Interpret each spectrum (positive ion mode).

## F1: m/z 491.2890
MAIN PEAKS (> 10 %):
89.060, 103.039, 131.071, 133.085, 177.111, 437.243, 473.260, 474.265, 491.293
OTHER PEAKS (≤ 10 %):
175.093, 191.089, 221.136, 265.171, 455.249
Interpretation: Tentative composition C28H44O5P+. The call may need more than this one scan. It comes off at 172 s.

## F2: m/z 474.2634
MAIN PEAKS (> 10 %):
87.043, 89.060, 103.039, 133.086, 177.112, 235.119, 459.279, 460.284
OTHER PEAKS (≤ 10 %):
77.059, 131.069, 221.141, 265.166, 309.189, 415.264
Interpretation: By mass alone: 133.086 C6H13O3+, 103.039 C4H7O3+, 89.060 C4H9O2+, 87.043 C4H7O2+, 77.059 C3H9O2+. Possible markers: 133.086 (polyethylene glycol unit), 89.060 (polyethylene glycol unit). It comes off at 172 s.

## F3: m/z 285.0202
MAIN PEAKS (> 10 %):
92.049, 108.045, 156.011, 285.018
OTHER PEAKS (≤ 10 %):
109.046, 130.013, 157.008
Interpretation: [M+H]+ of C10H9ClN4O2S, probably Sulfachloropyridazine, Nc1ccc(S(=O)(=O)Nc2ccc(Cl)nn2)cc1. Class: Benzene and substituted derivatives. It comes off at 173 s.
Peaks:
- 285.018 precursor
- 156.011 C6H6NO2S+ from *S(=O)(=O)c1ccc(N)cc1
- 108.045 C6H6NO+
- 92.049 C6H6N+ from *c1ccc(N)cc1
Ranked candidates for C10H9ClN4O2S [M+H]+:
- Sulfachloropyridazine, Nc1ccc(S(=O)(=O)Nc2ccc(Cl)nn2)cc1 0.90
- Sulfaclozine, Nc1ccc(S(=O)(=O)Nc2cncc(Cl)n2)cc1 0.04
- something else 0.06

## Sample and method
Source: Homo sapiens
Acquired on: maXis
Study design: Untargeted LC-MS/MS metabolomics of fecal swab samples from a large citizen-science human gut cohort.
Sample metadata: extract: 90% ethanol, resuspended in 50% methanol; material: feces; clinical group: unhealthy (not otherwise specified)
Data set: AmericanGut3K dataset
